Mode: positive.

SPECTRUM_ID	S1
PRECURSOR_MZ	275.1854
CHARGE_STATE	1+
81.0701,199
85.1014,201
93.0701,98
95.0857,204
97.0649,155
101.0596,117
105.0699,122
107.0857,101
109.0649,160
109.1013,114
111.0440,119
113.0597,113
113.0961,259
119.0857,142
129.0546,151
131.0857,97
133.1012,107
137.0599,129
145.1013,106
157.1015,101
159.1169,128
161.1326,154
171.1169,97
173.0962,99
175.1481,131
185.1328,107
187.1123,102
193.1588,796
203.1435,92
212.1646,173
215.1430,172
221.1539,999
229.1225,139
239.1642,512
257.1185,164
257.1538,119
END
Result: C14H27O5+; most likely C14H26O5 as [M+H]+. No structure assigned. (p = 0.88). Eluted at 402 s.
Peak formulas, by exact mass: 239.1642 = C14H23O3+ loss of 2 H2O; 221.1539 = C14H21O2+ loss of 3 H2O; 203.1435 = C14H19O+ loss of H8O4; 193.1588 = C13H21O+ loss of CH6O4; 187.1123 = C13H15O+ loss of CH12O4; 185.1328 = C14H17+ loss of H10O5; 175.1481 = C13H19+; 173.0962 = C12H13O+; 171.1169 = C13H15+; 161.1326 = C12H17+; 159.1169 = C12H15+; 157.1015 = C12H13+; 145.1013 = C11H13+; 137.0599 = C8H9O2+; 133.1012 = C10H13+; 131.0857 = C10H11+; 129.0546 = C6H9O3+; 119.0857 = C9H11+; 113.0961 = C7H13O+; 113.0597 = C6H9O2+; 111.0440 = C6H7O2+; 109.1013 = C8H13+; 109.0649 = C7H9O+; 107.0857 = C8H11+; 105.0699 = C8H9+; 101.0596 = C5H9O2+; 97.0649 = C6H9O+; 95.0857 = C7H11+; 93.0701 = C7H9+; 85.1014 = C6H13+; 81.0701 = C6H9+

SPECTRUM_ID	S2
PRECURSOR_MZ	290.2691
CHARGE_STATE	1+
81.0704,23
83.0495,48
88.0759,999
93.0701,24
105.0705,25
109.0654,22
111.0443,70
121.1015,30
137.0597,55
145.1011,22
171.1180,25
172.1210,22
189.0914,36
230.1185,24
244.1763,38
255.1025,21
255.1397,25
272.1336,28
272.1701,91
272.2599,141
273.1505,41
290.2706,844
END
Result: C16H36NO3+; most likely C16H35NO3 as [M+H]+. No structure assigned. (p = 0.89). Eluted at 495 s.
Peak formulas, by exact mass: 290.2706 = C16H36NO3+ precursor; 88.0759 = C4H10NO+; 83.0495 = C5H7O+
Possible structures (probability): 16-hydroxypalmitic acid, O=C(O)CCCCCCCCCCCCCCCO as [M+NH4]+ (0.19); 1-[2-(2-hydroxyethylamino)ethoxy]-6-propylnonan-2-ol, CCCC(CCC)CCCC(O)COCCNCCO as [M+H]+ (0.05); other (0.76)

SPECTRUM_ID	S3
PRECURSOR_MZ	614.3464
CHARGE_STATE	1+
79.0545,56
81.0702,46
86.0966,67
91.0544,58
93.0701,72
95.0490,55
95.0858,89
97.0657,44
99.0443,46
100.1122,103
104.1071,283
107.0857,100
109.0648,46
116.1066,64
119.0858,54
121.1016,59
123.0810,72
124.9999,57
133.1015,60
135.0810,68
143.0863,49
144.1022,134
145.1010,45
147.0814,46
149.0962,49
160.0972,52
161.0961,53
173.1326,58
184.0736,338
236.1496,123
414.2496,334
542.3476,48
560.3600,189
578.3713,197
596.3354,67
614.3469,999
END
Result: Mass differences fit H2O to 596.3354. Low-mass fragments fit 173.1326 C13H17+, 160.0972 C7H14NO3+, 149.0962 C10H13O+, 145.1010 C11H13+, 144.1022 C7H14NO2+, 135.0810 C9H11O+, 133.1015 C10H13+, 123.0810 C8H11O+, 121.1016 C9H13+, 119.0858 C9H11+, 116.1066 C6H14NO+, 109.0648 C7H9O+, 107.0857 C8H11+, 104.1071 C5H14NO+, 100.1122 C6H14N+, 99.0443 C5H7O2+, 95.0858 C7H11+, 95.0490 C6H7O+, 93.0701 C7H9+, 91.0544 C7H7+, 86.0966 C5H12N+, 81.0702 C6H9+, 79.0545 C6H7+. Often a marker: 104.1071 (choline), 91.0544 (benzyl or tropylium); isomers are possible. No formula scored well. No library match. Eluted at 538 s.

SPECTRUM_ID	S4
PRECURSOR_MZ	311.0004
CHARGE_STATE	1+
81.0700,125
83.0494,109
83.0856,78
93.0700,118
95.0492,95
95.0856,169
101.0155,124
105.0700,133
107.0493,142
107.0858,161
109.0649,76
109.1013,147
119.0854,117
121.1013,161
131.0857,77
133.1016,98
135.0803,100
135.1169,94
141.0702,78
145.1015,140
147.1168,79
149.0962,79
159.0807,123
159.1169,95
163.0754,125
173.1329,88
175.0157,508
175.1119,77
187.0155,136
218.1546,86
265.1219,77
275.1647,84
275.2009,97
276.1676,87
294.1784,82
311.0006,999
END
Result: Low-mass fragments fit 109.1013 C8H13+, 109.0649 C7H9O+, 107.0858 C8H11+, 107.0493 C7H7O+, 105.0700 C8H9+, 95.0856 C7H11+, 95.0492 C6H7O+, 93.0700 C7H9+, 83.0856 C6H11+, 83.0494 C5H7O+, 81.0700 C6H9+. Formula candidates: C11H14Cl2O4P+ (score 0.09, explains 96%). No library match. Eluted at 547 s.

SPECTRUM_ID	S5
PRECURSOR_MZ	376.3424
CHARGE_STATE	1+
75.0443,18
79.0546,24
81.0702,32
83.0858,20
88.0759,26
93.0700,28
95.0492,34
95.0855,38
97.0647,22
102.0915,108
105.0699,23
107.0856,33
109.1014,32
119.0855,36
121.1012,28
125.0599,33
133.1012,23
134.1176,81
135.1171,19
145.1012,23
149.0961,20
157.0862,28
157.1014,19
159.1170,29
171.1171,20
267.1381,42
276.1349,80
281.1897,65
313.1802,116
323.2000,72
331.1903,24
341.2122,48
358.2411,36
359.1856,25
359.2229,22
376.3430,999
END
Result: C21H46NO4+; most likely C21H46NO4 as [M]+. No structure assigned. This scan alone may not settle the call. (p = 0.90). Eluted at 581 s.
Peak formulas, by exact mass: 376.3430 = C21H46NO4+ precursor; 159.1170 = C12H15+; 157.0862 = C8H13O3+; 149.0961 = C10H13O+; 145.1012 = C11H13+; 135.1171 = C10H15+; 134.1176 = C6H16NO2+; 133.1012 = C10H13+; 125.0599 = C7H9O2+; 121.1012 = C9H13+; 119.0855 = C9H11+; 109.1014 = C8H13+; 107.0856 = C8H11+; 105.0699 = C8H9+; 102.0915 = C5H12NO+; 97.0647 = C6H9O+; 95.0855 = C7H11+; 95.0492 = C6H7O+; 93.0700 = C7H9+; 88.0759 = C4H10NO+; 83.0858 = C6H11+; 81.0702 = C6H9+; 79.0546 = C6H7+; 75.0443 = C3H7O2+
Possible structures for C21H46NO4 [M]+ (probability): CCCCCCCCCCCCOCC(O)C[N+](C)(CCO)CCCO (in silico) (0.06); CCCCCCCCCCCCOCC(O)C[N+](CC)(CCO)CCO (0.04); other (0.90)

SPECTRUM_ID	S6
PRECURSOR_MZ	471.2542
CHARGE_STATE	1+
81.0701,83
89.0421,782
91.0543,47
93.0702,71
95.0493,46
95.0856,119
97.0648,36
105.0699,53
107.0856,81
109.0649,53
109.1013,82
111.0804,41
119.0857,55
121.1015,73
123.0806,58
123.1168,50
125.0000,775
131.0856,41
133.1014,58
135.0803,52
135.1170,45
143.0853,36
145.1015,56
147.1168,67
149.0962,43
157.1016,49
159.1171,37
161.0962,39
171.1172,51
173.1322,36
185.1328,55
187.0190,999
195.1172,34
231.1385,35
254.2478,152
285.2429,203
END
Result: Low-mass fragments fit 171.1172 C13H15+, 147.1168 C11H15+, 145.1015 C11H13+, 135.0803 C9H11O+, 133.1014 C10H13+, 123.0806 C8H11O+, 121.1015 C9H13+, 119.0857 C9H11+, 109.1013 C8H13+, 109.0649 C7H9O+, 107.0856 C8H11+, 105.0699 C8H9+, 95.0856 C7H11+, 93.0702 C7H9+, 81.0701 C6H9+. Formula candidates: C21H44O7PS+ (score 0.08, explains 95%). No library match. Eluted at 582 s.

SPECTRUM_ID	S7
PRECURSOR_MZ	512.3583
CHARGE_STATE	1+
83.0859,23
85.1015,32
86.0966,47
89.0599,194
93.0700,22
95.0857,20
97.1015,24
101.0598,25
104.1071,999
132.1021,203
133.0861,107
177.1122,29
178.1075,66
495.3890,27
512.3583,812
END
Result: [M+H]+ of C28H49NO7; probably LDGCC 18:3, CCC=CCC=CCC=CCCCCCCCC(=O)OCC(O)COC(OCC[N+](C)(C)C)C(=O)[O-] or a near isomer. Likely class: Fatty Acyls. (p = 0.71). Eluted at 584 s.
Peak formulas, by exact mass: 512.3583 = C28H50NO7+ precursor; 178.1075 = C7H16NO4+; 132.1021 = C6H14NO2+; 104.1071 = C5H14NO+; 86.0966 = C5H12N+
Possible structures for C28H49NO7 [M+H]+ (probability): LDGCC 18:3, CCC=CCC=CCC=CCCCCCCCC(=O)OCC(O)COC(OCC[N+](C)(C)C)C(=O)[O-] (0.71); other (0.29)

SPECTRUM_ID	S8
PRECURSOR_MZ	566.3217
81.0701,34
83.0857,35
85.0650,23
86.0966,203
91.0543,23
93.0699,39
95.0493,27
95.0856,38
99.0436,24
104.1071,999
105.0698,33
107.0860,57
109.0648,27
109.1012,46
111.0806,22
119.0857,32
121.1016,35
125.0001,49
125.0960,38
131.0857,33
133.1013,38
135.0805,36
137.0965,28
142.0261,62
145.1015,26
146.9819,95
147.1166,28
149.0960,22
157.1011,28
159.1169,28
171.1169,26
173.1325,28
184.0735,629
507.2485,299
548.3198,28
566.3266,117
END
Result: C28H50NNaO7P+; most likely C28H50NO7P as [M+Na]+. No structure assigned. Likely class: Glycerophospholipids. (p = 0.90). Eluted at 607 s.
Peak formulas, by exact mass: 566.3266 = C28H50NNaO7P+ precursor; 507.2485 = C25H41NaO7P+ loss of C3H9N; 146.9819 = C2H5NaO4P+; 109.1012 = C8H13+; 107.0860 = C8H11+; 104.1071 = C5H14NO+; 86.0966 = C5H12N+

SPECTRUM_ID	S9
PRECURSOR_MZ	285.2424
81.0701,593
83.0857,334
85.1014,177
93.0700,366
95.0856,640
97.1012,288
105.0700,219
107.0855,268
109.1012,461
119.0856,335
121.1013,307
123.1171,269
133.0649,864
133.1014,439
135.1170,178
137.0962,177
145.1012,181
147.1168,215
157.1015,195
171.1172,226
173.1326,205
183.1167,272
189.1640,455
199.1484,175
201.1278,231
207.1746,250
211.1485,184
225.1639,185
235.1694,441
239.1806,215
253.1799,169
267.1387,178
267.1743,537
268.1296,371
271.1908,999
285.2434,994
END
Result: Ion formula probably C17H33O3+. Eluted at 619 s.

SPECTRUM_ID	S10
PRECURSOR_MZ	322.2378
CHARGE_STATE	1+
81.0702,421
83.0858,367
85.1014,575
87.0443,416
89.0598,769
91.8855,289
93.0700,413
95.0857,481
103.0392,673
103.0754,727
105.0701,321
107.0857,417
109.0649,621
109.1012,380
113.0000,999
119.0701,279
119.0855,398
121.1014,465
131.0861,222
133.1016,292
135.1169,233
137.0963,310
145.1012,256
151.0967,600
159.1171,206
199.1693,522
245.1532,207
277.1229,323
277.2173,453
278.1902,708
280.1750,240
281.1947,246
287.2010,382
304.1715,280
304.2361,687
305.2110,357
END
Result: C19H32NO3+; most likely C19H28O3 as [M+NH4]+. No structure assigned. (p = 0.87). Eluted at 627 s.
Peak formulas, by exact mass: 305.2110 = C19H29O3+ loss of NH3; 287.2010 = C19H27O2+ loss of H2O + NH3; 277.2173 = C18H29O2+ loss of CH3NO; 245.1532 = C16H21O2+ loss of C3H11NO; 199.1693 = C12H23O2+; 159.1171 = C12H15+; 145.1012 = C11H13+; 137.0963 = C9H13O+; 135.1169 = C10H15+; 133.1016 = C10H13+; 131.0861 = C10H11+; 121.1014 = C9H13+; 119.0855 = C9H11+; 119.0701 = C5H11O3+; 109.1012 = C8H13+; 109.0649 = C7H9O+; 107.0857 = C8H11+; 105.0701 = C8H9+; 103.0754 = C5H11O2+; 103.0392 = C4H7O3+; 95.0857 = C7H11+; 93.0700 = C7H9+; 87.0443 = C4H7O2+; 85.1014 = C6H13+; 83.0858 = C6H11+; 81.0702 = C6H9+

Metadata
Source given for the study: environmental samples
MS platform: Q Exactive
Study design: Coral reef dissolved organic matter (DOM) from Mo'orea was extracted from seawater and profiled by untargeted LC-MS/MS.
Method: Q Exactive LC-MS/MS, PPL extract
Material: seawater DOM (PPL extract)
Setting: coral reef, Mo'orea
Dataset: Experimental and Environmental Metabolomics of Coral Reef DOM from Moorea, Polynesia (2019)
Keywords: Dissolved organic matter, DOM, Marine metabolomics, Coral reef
